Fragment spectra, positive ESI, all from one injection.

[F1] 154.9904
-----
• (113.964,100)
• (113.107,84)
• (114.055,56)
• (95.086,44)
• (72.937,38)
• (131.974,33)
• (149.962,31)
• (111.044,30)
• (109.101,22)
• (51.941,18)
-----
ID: Probably not a sample metabolite as such: iron adduct ion, FeC4H7N2O+. This scan alone may not settle the call. Observed at 233 s.

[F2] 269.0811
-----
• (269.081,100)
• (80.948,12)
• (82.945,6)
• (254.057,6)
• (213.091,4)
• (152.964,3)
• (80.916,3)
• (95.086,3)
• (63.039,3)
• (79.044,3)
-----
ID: Likely formula C16H12O4 ([M+H]+, ion C16H13O4+). Observed at 242 s.

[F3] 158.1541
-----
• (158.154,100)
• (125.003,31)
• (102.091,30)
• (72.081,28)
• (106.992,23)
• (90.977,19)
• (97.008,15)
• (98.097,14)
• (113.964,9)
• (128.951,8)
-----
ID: Composition C9H20NO+; not identified further. Observed at 243 s.

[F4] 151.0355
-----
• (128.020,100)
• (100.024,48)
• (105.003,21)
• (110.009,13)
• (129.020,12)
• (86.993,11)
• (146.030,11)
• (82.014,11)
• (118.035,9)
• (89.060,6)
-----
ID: Probably not a sample metabolite as such: magnesium adduct ion, MgC5H7N2O2+. Observed at 243 s.

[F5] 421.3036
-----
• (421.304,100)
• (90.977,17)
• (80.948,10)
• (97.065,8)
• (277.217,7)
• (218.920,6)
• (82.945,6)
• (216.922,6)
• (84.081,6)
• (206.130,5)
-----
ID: Composition C22H42N2NaO4+; not identified further. Another ion of the same compound would help confirm this. Observed at 232 s.

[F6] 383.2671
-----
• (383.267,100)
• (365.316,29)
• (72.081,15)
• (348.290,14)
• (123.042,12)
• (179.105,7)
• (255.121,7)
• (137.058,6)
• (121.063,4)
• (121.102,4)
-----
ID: Composition C22H36N2NaO2+; not identified further. Another ion of the same compound would help confirm this. Observed at 237 s.

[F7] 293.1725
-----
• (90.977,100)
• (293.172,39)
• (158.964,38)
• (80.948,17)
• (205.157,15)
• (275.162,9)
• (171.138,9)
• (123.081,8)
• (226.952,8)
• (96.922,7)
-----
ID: Best ion formula, uncertain: C15H26NaO4+. Some main peaks are unassigned, so the spectrum may be mixed. Observed at 238 s.

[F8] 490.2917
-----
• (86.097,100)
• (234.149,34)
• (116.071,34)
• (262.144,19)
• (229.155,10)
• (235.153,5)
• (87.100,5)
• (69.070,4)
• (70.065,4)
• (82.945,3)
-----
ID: Best ion formula, uncertain: C26H40N3O6+. Likely class: Carboxylic acids and derivatives. Observed at 237 s.
Annotated peaks: 262.144 C15H20NO3+ | 234.149 C14H20NO2+ | 229.155 C11H21N2O3+ | 116.071 C5H10NO2+ | 86.097 C5H12N+ | 69.070 C5H9+

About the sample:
Species: Mus musculus
Instrument: Q Exactive
Preparation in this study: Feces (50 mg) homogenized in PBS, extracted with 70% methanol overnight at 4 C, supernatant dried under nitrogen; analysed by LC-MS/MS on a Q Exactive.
Material: feces
Treatment: mono-colonized with Prevotella bivia
Project: Mono-Colonized GF Reporter Mice
